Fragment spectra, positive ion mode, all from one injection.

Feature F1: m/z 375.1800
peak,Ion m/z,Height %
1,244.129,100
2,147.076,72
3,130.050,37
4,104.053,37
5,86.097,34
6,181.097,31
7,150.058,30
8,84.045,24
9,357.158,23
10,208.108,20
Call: Fragments with one fitting formula: 147.076 C5H11N2O3+, 130.050 C5H8NO3+, 86.097 C5H12N+, 84.045 C4H6NO+. Commonly read as 86.097 (leucine or isoleucine immonium), 84.045 (glutamate or glutamine fragment), though other structures fit. No confident formula. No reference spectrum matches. Observed at 0.5 min.

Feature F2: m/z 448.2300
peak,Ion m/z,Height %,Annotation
1,364.187,100,C18H26N3O5+ (CH8O4 lost)
2,412.208,53,C19H30N3O7+ (2 H2O lost)
3,216.123,31,C10H18NO4+
4,219.113,30,C12H15N2O2+
5,249.123,28,
6,188.092,28,C8H14NO4+
7,394.198,21,C19H28N3O6+ (3 H2O lost)
8,267.134,20,C13H19N2O4+
9,221.129,18,C12H17N2O2+
10,215.139,17,C10H19N2O3+
Call: Tentative composition C19H34N3O9+. This spectrum alone may not be enough to confirm it. Observed at 0.5 min.

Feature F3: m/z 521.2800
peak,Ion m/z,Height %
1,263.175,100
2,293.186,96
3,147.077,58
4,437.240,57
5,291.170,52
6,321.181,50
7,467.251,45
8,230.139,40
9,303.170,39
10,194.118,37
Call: Neutral losses: 3 H2O to 467.251. Fragments with one fitting formula: 147.077 C5H11N2O3+. No confident formula. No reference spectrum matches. Observed at 0.5 min.

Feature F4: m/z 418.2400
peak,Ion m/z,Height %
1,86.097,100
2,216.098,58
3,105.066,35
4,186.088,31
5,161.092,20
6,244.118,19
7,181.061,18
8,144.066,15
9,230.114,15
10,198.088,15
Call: Fragments with one fitting formula: 144.066 C6H10NO3+, 86.097 C5H12N+. Commonly read as 86.097 (leucine or isoleucine immonium), though other structures fit. No confident formula. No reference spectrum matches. Observed at 0.7 min.

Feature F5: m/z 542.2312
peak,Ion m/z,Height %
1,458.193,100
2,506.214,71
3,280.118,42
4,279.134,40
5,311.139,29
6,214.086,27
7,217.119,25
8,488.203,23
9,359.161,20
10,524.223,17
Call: Neutral losses: H2O to 524.223. Tentative formulas, best first: C28H36N3O6S+ 0.16. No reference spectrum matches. Observed at 0.9 min.

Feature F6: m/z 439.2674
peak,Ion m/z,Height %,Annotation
1,223.156,100,C11H19N4O+
2,110.071,85,C5H8N3+
3,251.150,73,C12H19N4O2+
4,178.134,37,C10H16N3+
5,346.224,16,C18H28N5O2+ (C2H7NO3 lost)
6,86.097,15,C5H12N+
7,439.267,14,precursor
8,138.066,11,C6H8N3O+
9,364.235,6,C18H30N5O3+ (C2H5NO2 lost)
10,206.129,6,C11H16N3O+
Call: C20H35N6O5+; most likely C20H34N6O5 as [M+H]+. No structure assigned. A better scan would help confirm this. Observed at 1.0 min.

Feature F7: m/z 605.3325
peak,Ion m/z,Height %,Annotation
1,244.129,100,C10H18N3O4+
2,147.076,28,C5H11N2O3+
3,187.144,24,C9H19N2O2+
4,229.155,21,C11H21N2O3+
5,86.097,15,C5H12N+
6,391.197,15,C19H27N4O5+
7,120.081,13,C8H10N+
8,215.139,12,C10H19N2O3+
9,130.050,7,C5H8NO3+
10,227.103,6,
Call: C29H45N6O8+; most likely C29H44N6O8 as [M+H]+. No structure assigned. A better scan would help confirm this. Observed at 2.4 min.

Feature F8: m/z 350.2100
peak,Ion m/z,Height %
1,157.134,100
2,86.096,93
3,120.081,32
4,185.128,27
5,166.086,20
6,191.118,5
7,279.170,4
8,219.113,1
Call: Fragments with one fitting formula: 120.081 C8H10N+, 86.096 C5H12N+. Commonly read as 120.081 (phenylalanine immonium), 86.096 (leucine or isoleucine immonium), though other structures fit. Tentative formulas, best first: C15H32N3O4S+ 0.12. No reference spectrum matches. Observed at 2.6 min.

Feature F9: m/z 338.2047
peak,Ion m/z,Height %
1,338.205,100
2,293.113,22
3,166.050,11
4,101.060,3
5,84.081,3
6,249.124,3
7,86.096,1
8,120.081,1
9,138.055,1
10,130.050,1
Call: Composition C15H29N3NaO4+; not identified further. This ion alone may not settle the call. Observed at 2.8 min.

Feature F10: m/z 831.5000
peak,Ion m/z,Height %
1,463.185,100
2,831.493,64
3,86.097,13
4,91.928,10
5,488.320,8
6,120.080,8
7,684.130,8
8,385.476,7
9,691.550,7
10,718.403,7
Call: Fragments with one fitting formula: 120.080 C8H10N+, 86.097 C5H12N+. No confident formula. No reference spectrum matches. Observed at 3.4 min.

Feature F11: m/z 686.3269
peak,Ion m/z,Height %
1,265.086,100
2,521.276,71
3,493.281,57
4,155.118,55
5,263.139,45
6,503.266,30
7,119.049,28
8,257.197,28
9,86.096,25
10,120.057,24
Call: Fragments with one fitting formula: 86.096 C5H12N+. Commonly read as 86.096 (leucine or isoleucine immonium), though other structures fit. No confident formula. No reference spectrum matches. Observed at 3.5 min.

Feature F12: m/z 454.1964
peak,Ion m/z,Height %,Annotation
1,454.197,100,precursor
2,120.081,92,C8H10N+
3,289.154,61,C16H21N2O3+
4,86.097,55,C5H12N+
5,166.086,46,C9H12NO2+
6,193.061,34,C9H9N2O3+
7,262.142,13,C15H20NO3+
8,166.050,12,C8H8NO3+
9,206.118,7,C12H16NO2+
10,146.060,7,C9H8NO+
Call: Tentative composition C24H28N3O6+. Class: Carboxylic acids and derivatives. Observed at 3.6 min.

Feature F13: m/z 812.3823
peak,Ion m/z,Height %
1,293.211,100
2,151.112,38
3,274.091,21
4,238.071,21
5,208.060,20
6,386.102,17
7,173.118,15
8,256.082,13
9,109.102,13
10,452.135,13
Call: Fragments with one fitting formula: 109.102 C8H13+. No confident formula. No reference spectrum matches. Observed at 3.6 min.

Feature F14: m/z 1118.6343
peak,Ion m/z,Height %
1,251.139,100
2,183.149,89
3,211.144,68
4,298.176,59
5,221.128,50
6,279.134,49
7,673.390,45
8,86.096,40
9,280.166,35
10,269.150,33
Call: Fragments with one fitting formula: 86.096 C5H12N+. Commonly read as 86.096 (leucine or isoleucine immonium), though other structures fit. No confident formula. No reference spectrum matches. Observed at 3.7 min.

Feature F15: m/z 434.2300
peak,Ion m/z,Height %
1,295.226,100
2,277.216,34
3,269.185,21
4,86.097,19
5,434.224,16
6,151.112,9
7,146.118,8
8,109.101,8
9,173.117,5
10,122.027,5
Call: Fragments with one fitting formula: 146.118 C7H16NO2+, 109.101 C8H13+, 86.097 C5H12N+. Commonly read as 86.097 (leucine or isoleucine immonium), though other structures fit. No confident formula. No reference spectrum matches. Observed at 3.7 min.

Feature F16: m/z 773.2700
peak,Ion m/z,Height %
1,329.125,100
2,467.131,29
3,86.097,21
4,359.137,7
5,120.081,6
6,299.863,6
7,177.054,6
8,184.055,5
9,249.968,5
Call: Fragments with one fitting formula: 120.081 C8H10N+, 86.097 C5H12N+. Commonly read as 86.097 (leucine or isoleucine immonium), though other structures fit. No confident formula. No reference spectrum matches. Observed at 3.9 min.

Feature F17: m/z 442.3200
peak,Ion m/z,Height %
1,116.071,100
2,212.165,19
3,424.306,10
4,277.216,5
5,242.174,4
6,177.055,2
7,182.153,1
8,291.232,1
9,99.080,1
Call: Fragments with one fitting formula: 116.071 C5H10NO2+. Tentative formulas, best first: C23H45N3O3P+ 0.33. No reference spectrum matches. Observed at 3.9 min.

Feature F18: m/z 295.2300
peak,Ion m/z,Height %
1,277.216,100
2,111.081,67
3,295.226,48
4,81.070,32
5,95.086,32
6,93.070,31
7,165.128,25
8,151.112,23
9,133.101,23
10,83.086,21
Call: Fragments with one fitting formula: 95.086 C7H11+, 93.070 C7H9+, 83.086 C6H11+, 81.070 C6H9+. No confident formula. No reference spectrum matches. Observed at 4.1 min.

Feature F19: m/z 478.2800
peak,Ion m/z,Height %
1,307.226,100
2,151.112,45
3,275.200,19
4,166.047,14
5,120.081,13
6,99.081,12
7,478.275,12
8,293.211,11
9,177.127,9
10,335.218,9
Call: Neutral losses: C8H13NO5 to 275.200. Tentative formulas, best first: C26H40NO7+ 0.53. If C26H40NO7+: fragment formulas: 307.226 C19H31O3+, 293.211 C18H29O3+, 275.200 C18H27O2+, 177.127 C12H17O+, 151.112 C10H15O+, 120.081 C8H10N+, 99.081 C6H11O+. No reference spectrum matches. Observed at 4.1 min.

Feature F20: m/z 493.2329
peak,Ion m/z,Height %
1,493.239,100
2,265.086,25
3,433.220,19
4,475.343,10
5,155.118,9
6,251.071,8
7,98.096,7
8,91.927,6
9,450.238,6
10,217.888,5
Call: Fragments with one fitting formula: 155.118 C8H15N2O+, 98.096 C6H12N+. No confident formula. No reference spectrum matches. Observed at 4.5 min.

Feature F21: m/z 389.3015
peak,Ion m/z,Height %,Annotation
1,117.066,100,C4H9N2O2+
2,326.270,27,C19H36NO3+ (CH5NO2 lost)
3,115.050,19,C4H7N2O2+
4,99.044,16,C5H7O2+
5,263.238,7,C18H31O+
6,95.086,6,C7H11+
7,371.290,6,C20H39N2O4+ (H2O lost)
8,389.304,6,precursor
9,110.060,5,C6H8NO+
10,382.330,4,
Call: Tentative composition C20H41N2O5+. Observed at 4.6 min.

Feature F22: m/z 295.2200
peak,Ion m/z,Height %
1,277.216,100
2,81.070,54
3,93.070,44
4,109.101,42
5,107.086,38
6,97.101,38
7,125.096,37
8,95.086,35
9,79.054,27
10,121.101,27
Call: Fragments with one fitting formula: 121.101 C9H13+, 109.101 C8H13+, 107.086 C8H11+, 97.101 C7H13+, 95.086 C7H11+, 93.070 C7H9+, 81.070 C6H9+, 79.054 C6H7+. No confident formula. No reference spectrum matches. Observed at 4.9 min.

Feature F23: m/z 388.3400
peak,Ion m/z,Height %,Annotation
1,116.107,100,C6H14NO+
2,388.343,58,precursor
3,316.284,16,C18H38NO3+ (C4H8O lost)
4,370.332,13,C22H44NO3+ (H2O lost)
5,132.065,11,C5H10NO3+
6,352.321,7,C22H42NO2+ (2 H2O lost)
7,298.274,7,C18H36NO2+ (C4H10O2 lost)
8,114.091,6,C6H12NO+
9,95.086,6,C7H11+
10,172.133,5,C9H18NO2+
Call: Tentative composition C22H46NO4+. Observed at 4.9 min.

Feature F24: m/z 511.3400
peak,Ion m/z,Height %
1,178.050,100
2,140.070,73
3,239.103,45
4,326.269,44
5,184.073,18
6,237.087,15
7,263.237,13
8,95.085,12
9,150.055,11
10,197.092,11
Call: Fragments with one fitting formula: 95.085 C7H11+. No confident formula. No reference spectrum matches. Observed at 5.0 min.

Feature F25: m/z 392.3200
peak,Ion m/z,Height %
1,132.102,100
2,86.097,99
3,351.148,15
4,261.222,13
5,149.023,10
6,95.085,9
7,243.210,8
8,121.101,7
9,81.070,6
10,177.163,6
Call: Fragments with one fitting formula: 121.101 C9H13+, 95.085 C7H11+, 86.097 C5H12N+, 81.070 C6H9+. Commonly read as 86.097 (leucine or isoleucine immonium), though other structures fit. No confident formula. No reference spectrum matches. Observed at 5.2 min.

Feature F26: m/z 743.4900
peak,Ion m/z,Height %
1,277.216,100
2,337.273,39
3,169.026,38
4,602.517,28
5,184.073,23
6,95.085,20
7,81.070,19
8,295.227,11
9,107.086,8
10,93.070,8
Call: Fragments with one fitting formula: 107.086 C8H11+, 95.085 C7H11+, 93.070 C7H9+, 81.070 C6H9+. No confident formula. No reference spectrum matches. Observed at 5.3 min.

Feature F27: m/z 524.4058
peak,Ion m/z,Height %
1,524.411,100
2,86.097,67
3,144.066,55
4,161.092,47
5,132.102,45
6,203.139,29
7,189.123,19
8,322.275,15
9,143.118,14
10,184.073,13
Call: Fragments with one fitting formula: 144.066 C6H10NO3+, 86.097 C5H12N+. Tentative formulas, best first: C29H54N3O5+ 0.20. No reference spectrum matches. Observed at 5.6 min.

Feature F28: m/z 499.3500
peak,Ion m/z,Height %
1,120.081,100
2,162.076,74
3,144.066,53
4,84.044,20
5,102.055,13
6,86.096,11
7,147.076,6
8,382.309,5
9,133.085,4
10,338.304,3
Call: Fragments with one fitting formula: 147.076 C5H11N2O3+, 144.066 C6H10NO3+, 120.081 C8H10N+, 102.055 C4H8NO2+, 86.096 C5H12N+, 84.044 C4H6NO+. Commonly read as 120.081 (phenylalanine immonium), 84.044 (glutamate or glutamine fragment), though other structures fit. Tentative formulas, best first: C23H52N2O7P+ 0.09; C30H47N2O4+ 0.08. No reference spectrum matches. Observed at 5.6 min.

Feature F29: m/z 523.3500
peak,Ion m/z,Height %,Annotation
1,523.355,100,precursor
2,392.314,17,
3,172.041,16,C5H11NNaO2S+
4,410.271,8,
5,453.250,2,
6,261.043,2,
7,482.244,2,
8,170.200,2,
9,185.240,2,
Call: Tentative composition C27H52N2NaO4S+. This ion alone may not settle the call. Observed at 5.7 min.

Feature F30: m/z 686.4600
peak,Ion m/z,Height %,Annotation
1,279.122,100,C15H19O5+
2,445.186,79,C24H29O8+
3,133.086,23,
4,89.060,20,
5,149.060,13,C9H9O2+
6,563.080,13,
7,240.072,12,C7H14NO8+
8,86.097,12,
9,335.185,11,C19H27O5+
10,124.953,11,
Call: C40H64NO8+; most likely C40H60O8 as [M+NH4]+. No structure assigned. Class: Benzene and substituted derivatives. A better scan would help confirm this. Observed at 5.8 min.
Chance of each structure for C40H60O8 [M+NH4]+: 0.15 CC(C)(C)c1cc(CCC(=O)OCC2(COC(=O)CCc3cc(C(C)(C)C)c(O)c(C(C)(C)C)c3)COCOC2)cc(C(C)(C)C)c1O (in silico); 0.04 CC(COC=O)(COC(=O)CCc1cc(C(C)(C)C)c(O)c(C(C)(C)C)c1)COC(=O)CCc1cc(C(C)(C)C)c(O)c(C(C)(C)C)c1; 0.81 not listed

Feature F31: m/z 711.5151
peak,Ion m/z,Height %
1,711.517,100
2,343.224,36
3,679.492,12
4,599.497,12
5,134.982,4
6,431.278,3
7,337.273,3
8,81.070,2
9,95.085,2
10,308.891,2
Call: Neutral losses: CH4O to 679.492. Fragments with one fitting formula: 95.085 C7H11+, 81.070 C6H9+. No confident formula. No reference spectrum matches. Observed at 6.9 min.

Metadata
Organism: Zea mays, Bacillus subtilis
Instrument: Q-Exactive
Study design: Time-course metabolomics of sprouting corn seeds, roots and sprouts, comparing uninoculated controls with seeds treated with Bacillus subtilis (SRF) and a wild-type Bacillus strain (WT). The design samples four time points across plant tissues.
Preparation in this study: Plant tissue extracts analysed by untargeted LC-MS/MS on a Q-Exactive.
Sample: material: seed; time: time point T2
Data set: Corn Time Laps II
Keywords: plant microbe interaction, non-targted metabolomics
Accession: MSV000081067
